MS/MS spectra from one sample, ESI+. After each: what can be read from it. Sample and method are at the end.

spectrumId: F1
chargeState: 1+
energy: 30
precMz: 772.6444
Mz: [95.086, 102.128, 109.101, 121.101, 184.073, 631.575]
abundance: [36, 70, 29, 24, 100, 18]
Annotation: Low-mass fragments fit 109.101 C8H13+, 102.128 C6H16N+, 95.086 C7H11+. No formula scored well. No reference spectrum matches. RT 1145 s.

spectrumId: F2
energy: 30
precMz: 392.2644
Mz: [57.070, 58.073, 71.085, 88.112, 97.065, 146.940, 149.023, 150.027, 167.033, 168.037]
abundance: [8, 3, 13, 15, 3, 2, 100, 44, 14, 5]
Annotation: Ion formula probably C19H38NO7+. This ion alone may not settle the call. Estimated probability 0.65. The spectrum may be mixed. RT 1146 s.

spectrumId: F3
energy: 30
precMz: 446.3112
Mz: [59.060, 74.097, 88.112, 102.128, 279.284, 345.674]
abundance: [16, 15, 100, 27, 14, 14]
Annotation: Low-mass fragments fit 102.128 C6H16N+, 88.112 C5H14N+, 59.060 C2H7N2+. No formula scored well. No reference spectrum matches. The spectrum may be mixed. RT 1146 s.

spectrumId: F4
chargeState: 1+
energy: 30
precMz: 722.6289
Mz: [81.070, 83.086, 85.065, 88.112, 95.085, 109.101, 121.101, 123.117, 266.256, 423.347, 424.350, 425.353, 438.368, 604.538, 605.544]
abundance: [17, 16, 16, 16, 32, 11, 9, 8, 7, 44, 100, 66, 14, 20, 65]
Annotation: Peaks explained: 423.347 C26H47O4+, 109.101 C8H13+, 95.085 C7H11+, 85.065 C5H9O+, 83.086 C6H11+, 81.070 C6H9+. Ion formula C44H84NO6+; adduct and structure open. RT 1146 s.

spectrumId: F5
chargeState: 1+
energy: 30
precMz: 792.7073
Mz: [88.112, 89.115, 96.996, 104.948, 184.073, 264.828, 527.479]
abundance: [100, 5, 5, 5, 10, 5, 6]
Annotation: Ion formula probably C49H94NO6+. Estimated probability 0.65. RT 1146 s.

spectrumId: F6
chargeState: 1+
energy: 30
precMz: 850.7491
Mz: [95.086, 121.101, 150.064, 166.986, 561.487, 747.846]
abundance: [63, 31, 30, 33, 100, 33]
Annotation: Ion formula probably C52H100NO7+. A better scan would help confirm this. Estimated probability 0.83. RT 1147 s.

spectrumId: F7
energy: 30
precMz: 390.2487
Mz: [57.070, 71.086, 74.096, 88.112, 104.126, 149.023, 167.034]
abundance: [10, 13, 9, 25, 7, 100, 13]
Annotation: Ion formula probably C19H36NO7+. This ion alone may not settle the call. Estimated probability 0.71. RT 1147 s.

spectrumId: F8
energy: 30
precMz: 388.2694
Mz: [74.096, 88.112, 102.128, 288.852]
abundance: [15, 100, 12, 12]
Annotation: Ion formula probably C20H38NO6+. A better scan would help confirm this. Estimated probability 0.79. RT 1147 s.

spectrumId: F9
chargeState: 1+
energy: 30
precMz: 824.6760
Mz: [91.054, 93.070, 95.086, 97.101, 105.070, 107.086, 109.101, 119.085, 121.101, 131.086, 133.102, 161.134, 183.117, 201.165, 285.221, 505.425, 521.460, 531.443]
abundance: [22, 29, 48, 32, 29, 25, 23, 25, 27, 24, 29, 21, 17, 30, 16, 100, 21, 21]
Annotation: Low-mass fragments fit 105.070 C8H9+, 97.101 C7H13+, 95.086 C7H11+. No formula scored well. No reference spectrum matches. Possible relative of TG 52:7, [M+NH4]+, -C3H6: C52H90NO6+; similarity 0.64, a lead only. RT 1147 s.

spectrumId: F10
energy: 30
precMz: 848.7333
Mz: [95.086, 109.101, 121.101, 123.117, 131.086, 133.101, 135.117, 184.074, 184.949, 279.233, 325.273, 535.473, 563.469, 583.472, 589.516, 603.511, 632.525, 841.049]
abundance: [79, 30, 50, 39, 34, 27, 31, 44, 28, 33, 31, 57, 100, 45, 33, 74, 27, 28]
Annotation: Low-mass fragments fit 123.117 C9H15+, 121.101 C9H13+, 95.086 C7H11+. No formula scored well. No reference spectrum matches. RT 1147 s.

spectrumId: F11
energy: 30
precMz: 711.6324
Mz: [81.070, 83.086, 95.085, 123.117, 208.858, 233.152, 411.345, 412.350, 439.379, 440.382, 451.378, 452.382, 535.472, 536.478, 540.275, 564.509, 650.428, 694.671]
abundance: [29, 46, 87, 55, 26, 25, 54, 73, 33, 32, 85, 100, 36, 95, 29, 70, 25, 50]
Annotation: Ion formula C43H84NO6+; adduct and structure open. The selected precursor is its M+1 isotope peak. Estimated probability 0.96. RT 1147 s.

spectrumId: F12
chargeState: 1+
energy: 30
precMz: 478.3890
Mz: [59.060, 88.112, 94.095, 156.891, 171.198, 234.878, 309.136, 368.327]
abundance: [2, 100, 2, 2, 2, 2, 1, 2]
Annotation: Ion formula probably C29H52NO4+. Estimated probability 0.80. RT 1148 s.

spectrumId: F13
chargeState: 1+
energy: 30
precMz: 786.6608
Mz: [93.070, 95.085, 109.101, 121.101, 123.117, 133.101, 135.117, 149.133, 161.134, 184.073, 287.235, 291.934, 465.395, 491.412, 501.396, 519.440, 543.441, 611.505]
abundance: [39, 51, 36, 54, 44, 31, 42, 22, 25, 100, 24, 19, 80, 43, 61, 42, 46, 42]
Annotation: Low-mass fragments fit 135.117 C10H15+, 121.101 C9H13+, 95.085 C7H11+. No formula scored well. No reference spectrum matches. RT 1148 s.

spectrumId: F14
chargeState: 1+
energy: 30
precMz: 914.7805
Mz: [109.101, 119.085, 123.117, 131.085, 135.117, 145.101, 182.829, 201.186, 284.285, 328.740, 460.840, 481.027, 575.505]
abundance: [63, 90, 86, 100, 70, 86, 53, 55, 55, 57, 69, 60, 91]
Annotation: Assigned ions: 145.101 C11H13+, 135.117 C10H15+, 131.085 C10H11+, 123.117 C9H15+, 119.085 C9H11+, 109.101 C8H13+. Ion formula probably C57H104NO7+. Estimated probability 0.56. RT 1148 s.

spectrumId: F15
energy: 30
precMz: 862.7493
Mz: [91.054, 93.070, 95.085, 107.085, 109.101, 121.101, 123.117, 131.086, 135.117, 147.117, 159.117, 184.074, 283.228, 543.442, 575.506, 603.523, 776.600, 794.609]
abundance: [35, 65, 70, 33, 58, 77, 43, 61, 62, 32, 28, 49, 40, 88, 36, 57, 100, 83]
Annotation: Low-mass fragments fit 121.101 C9H13+, 95.085 C7H11+, 93.070 C7H9+. No formula scored well. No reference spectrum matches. The spectrum may be mixed. RT 1149 s.

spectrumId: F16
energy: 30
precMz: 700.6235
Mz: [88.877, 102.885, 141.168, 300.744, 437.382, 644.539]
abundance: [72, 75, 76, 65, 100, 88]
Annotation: Ion formula probably C45H82NO4+. A better scan would help confirm this. Some main peaks are unassigned, so the spectrum may be mixed. The spectrum may be mixed. RT 1149 s.

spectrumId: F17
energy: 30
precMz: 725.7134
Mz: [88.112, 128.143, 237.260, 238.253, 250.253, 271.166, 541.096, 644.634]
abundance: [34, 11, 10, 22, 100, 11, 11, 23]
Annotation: Assigned ions: 644.634 C43H82NO2+, 250.253 C17H32N+, 88.112 C5H14N+. Likely formula C45H89NO4 ([M+NH4]+, ion C45H93N2O4+). Class: Sphingolipids. Estimated probability 0.75. The spectrum may be mixed. RT 1149 s.

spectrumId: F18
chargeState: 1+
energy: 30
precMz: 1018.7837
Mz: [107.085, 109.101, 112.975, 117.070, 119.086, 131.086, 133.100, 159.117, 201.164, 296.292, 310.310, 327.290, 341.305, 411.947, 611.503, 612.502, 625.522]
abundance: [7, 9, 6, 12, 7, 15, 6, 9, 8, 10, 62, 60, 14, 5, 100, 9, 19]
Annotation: Main product ions: 611.503 C40H67O4+, 327.290 C20H39O3+, 310.310 C20H40NO+. Likely formula C60H108NO9P ([M+H]+, ion C60H109NO9P+). Estimated probability 0.96. RT 1149 s.
Possible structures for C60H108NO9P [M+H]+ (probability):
- CCC=CCC=CCC=CCC=CCC=CCCCC(=O)OC(COC(=O)CCCCCCCCCCCCCCCC)COP(=O)(O)OCCNC(=O)CCCCCCCCCCCCCCCCC, p=0.27
- CCC=CCC=CCC=CCC=CCC=CCCCC(=O)OCC(COP(=O)(O)OCCNC(=O)CCCCCCCCCCCCCCCCC)OC(=O)CCCCCCCCCCCCCCCC, p=0.22
- not listed, p=0.51

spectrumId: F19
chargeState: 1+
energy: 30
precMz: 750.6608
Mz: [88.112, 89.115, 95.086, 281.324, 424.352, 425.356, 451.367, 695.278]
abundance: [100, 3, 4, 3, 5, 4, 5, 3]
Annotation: Ion formula probably C46H88NO6+. Estimated probability 0.71. RT 1150 s.

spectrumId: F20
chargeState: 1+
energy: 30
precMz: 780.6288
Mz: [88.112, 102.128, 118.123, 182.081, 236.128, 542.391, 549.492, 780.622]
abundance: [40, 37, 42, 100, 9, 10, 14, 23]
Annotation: Low-mass fragments fit 118.123 C6H16NO+, 102.128 C6H16N+, 88.112 C5H14N+. No formula scored well. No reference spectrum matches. The spectrum may be mixed. RT 1150 s.

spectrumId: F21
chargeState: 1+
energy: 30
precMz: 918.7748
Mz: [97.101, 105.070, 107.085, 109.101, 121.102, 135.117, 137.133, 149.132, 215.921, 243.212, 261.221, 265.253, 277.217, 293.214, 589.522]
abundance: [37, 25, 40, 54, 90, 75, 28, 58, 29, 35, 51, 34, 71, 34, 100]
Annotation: Low-mass fragments fit 149.132 C11H17+, 109.101 C8H13+, 107.085 C8H11+. No formula scored well. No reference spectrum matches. RT 1150 s.

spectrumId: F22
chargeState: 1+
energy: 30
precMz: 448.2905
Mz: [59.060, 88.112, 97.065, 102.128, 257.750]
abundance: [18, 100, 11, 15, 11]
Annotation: Low-mass fragments fit 102.128 C6H16N+, 88.112 C5H14N+, 59.060 C2H7N2+. No formula scored well. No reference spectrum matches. RT 1150 s.

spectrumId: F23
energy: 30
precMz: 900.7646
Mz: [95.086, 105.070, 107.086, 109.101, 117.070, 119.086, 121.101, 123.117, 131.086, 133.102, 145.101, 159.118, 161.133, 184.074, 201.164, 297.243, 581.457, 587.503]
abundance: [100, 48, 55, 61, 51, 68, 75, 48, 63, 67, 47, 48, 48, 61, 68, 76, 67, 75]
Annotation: Low-mass fragments fit 121.101 C9H13+, 109.101 C8H13+, 95.086 C7H11+. No formula scored well. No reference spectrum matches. RT 1150 s.

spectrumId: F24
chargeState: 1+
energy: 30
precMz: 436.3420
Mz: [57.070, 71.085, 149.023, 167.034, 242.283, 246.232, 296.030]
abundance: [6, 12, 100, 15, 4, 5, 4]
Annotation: Main product ions: 242.283 C16H36N+, 167.034 C8H7O4+, 149.023 C8H5O3+, 71.085 C5H11+, 57.070 C4H9+. Likely formula C26H42O4 ([M+NH4]+, ion C26H46NO4+). Estimated probability 0.93. RT 1151 s.
Possible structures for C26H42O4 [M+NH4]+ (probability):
- Dinonyl phthalate, CCCCCCCCCOC(=O)c1ccccc1C(=O)OCCCCCCCCC, p=0.11
- Octyl decyl phthalate, CCCCCCCCCCOC(=O)c1ccccc1C(=O)OCCCCCCCC, p=0.05
- 1-O-heptyl 2-O-undecyl benzene-1,2-dicarboxylate, CCCCCCCCCCCOC(=O)c1ccccc1C(=O)OCCCCCCC, p=0.04
- bis(2-ethylheptyl) benzene-1,2-dicarboxylate, CCCCCC(CC)COC(=O)c1ccccc1C(=O)OCC(CC)CCCCC, p=0.03
- not listed, p=0.77

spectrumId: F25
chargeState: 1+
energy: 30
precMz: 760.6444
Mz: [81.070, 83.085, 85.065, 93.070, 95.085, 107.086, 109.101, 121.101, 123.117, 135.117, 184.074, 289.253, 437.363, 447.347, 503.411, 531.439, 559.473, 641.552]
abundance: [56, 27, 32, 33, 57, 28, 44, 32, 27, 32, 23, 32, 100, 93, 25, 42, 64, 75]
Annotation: Main product ions: 447.347 C28H47O4+, 95.085 C7H11+, 81.070 C6H9+. Ion formula C47H86NO6+; adduct and structure open. Estimated probability 0.97. RT 1151 s.

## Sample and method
Organism or sample type: Caenorhabditis elegans
Acquired on: Thermo Orbitrap ID-X Tribrid
Time: day 1 adult
Method: positive mode lipidomics, C18
Medium: NGM plates with OP50, 51 mM NaCl
Genotype: wild type
Material: whole worms (day 1 adults)
Run details: sample source: C.Elegans tissue
Data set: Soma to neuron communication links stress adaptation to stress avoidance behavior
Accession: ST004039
